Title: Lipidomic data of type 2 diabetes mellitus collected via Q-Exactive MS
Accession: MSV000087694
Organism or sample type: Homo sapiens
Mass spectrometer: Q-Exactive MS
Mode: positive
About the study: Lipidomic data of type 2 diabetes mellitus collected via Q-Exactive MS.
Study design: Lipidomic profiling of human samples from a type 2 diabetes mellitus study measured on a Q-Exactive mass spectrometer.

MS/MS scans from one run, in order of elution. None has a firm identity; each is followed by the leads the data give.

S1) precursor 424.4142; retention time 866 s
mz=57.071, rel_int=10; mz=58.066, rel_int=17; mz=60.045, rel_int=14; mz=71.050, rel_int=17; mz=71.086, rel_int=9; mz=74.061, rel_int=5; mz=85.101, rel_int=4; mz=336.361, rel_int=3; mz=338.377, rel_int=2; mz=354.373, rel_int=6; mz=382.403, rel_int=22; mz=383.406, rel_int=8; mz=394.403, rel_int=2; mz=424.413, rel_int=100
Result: Fragments with one fitting formula: 85.101 C6H13+, 74.061 C3H8NO+, 71.086 C5H11+, 71.050 C4H7O+. Formula: undetermined. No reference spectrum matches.

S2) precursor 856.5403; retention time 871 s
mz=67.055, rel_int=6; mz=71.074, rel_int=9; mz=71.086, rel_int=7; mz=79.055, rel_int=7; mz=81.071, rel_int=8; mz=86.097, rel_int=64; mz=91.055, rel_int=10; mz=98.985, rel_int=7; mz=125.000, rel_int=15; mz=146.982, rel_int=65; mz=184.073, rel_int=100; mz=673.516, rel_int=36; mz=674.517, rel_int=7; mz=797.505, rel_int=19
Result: Fragments with one fitting formula: 91.055 C7H7+, 86.097 C5H12N+, 81.071 C6H9+, 79.055 C6H7+, 67.055 C5H7+. Formula: undetermined. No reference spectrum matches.

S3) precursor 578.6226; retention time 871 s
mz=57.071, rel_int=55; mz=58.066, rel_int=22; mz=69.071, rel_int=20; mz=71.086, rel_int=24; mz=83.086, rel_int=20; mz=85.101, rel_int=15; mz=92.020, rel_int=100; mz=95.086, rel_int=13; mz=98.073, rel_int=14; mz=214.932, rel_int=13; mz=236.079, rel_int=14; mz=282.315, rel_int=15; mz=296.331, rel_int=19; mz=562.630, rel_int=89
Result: Fragments with one fitting formula: 95.086 C7H11+, 85.101 C6H13+, 83.086 C6H11+, 71.086 C5H11+, 69.071 C5H9+. Formula: undetermined. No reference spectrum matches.

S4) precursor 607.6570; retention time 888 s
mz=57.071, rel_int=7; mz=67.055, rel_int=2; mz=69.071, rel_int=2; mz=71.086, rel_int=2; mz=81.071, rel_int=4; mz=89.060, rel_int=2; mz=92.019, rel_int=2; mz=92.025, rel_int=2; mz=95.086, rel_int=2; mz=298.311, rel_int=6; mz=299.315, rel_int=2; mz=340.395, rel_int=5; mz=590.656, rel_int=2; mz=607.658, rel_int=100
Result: Fragments with one fitting formula: 95.086 C7H11+, 92.025 C4H2N3+, 89.060 C4H9O2+, 81.071 C6H9+, 71.086 C5H11+, 69.071 C5H9+. Formula: undetermined. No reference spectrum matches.

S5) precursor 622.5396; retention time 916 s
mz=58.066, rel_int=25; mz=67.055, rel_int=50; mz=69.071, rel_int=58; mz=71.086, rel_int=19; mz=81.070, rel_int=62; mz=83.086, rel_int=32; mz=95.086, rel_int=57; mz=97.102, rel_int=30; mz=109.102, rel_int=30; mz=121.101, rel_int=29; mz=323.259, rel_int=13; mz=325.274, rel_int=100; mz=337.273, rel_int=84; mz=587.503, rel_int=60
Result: The ion is C38H72NO5+. Confidence 1.00.
Assigned peaks: 67.055 C5H7+ | 69.071 C5H9+ | 71.086 C5H11+ | 81.070 C6H9+ | 83.086 C6H11+ | 95.086 C7H11+ | 97.102 C7H13+ | 109.102 C8H13+ | 121.101 C9H13+ | 323.259 C20H35O3+

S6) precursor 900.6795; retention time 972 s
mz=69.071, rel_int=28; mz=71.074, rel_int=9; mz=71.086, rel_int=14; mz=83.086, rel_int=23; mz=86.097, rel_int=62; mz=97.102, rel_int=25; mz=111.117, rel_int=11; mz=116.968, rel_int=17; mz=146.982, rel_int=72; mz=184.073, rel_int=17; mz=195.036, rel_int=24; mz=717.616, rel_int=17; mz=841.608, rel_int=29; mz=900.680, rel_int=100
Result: Probably PC O-44:5, C52H96NO7P, as [M+Na]+. This ion alone may not settle the call. Confidence 0.88.
Assigned peaks: 69.071 C5H9+ | 71.086 C5H11+ | 83.086 C6H11+ | 86.097 C5H12N+ | 97.102 C7H13+ | 111.117 C8H15+ | 146.982 C2H5NaO4P+ | 900.680 C52H96NNaO7P+ precursor

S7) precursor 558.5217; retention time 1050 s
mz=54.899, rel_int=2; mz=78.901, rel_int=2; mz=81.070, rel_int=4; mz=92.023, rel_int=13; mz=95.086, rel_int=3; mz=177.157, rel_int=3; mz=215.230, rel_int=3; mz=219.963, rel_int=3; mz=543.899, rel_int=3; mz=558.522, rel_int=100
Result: Fragments with one fitting formula: 95.086 C7H11+, 81.070 C6H9+. Formula: undetermined. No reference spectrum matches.

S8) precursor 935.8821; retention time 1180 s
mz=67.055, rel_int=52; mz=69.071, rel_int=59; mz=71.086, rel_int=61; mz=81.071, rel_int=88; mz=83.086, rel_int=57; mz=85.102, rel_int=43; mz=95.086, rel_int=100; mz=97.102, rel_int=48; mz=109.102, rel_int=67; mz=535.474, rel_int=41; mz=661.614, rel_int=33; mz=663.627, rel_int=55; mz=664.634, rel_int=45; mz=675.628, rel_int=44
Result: Tentative composition C59H116NO6+.
